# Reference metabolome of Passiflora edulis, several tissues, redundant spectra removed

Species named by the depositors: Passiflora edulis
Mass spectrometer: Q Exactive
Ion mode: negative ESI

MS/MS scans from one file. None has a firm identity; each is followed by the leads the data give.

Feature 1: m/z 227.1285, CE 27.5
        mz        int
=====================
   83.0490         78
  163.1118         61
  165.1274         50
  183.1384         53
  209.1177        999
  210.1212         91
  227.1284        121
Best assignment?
Ion formula probably C12H19O4-. The call may need more than this one scan.

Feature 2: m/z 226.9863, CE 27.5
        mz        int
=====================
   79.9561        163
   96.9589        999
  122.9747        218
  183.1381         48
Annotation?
Likely inorganic or metal-containing ion. Estimated probability 0.65.

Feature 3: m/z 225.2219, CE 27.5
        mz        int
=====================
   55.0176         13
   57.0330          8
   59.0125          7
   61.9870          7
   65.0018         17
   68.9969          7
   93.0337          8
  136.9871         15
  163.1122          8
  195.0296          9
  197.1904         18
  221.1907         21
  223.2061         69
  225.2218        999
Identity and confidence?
Precursor loses C2H4 to 197.1904.

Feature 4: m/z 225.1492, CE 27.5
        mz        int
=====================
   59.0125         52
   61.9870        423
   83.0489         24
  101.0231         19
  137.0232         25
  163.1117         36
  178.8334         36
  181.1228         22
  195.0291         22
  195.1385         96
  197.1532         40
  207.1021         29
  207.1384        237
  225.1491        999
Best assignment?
Ion formula probably C13H21O3-. The call may need more than this one scan.

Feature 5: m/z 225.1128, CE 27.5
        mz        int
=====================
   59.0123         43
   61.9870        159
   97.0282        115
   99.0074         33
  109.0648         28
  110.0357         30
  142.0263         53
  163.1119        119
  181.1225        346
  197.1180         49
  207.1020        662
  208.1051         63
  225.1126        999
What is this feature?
Ion formula probably C12H17O4-. The call may need more than this one scan.

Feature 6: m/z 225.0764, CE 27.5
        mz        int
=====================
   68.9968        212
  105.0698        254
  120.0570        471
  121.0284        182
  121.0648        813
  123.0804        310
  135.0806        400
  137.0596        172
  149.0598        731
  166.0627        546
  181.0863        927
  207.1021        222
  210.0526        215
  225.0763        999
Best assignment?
Precursor loses CO2 to 181.0863. Low-mass fragments fit 120.0570 C6H6N3-.

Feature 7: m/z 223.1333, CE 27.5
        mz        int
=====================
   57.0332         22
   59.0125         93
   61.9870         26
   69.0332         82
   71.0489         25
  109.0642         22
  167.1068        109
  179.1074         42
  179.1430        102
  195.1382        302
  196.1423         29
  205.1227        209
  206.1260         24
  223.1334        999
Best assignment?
Precursor loses H2O to 205.1227, CO to 195.1382, CO2 to 179.1430.

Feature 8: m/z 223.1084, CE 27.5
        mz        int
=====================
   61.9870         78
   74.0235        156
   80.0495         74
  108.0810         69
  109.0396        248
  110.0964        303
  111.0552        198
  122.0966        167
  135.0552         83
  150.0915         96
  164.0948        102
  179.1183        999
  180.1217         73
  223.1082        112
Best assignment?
Precursor loses CO2 to 179.1183. Low-mass fragments fit 164.0948 C7H10N5-.
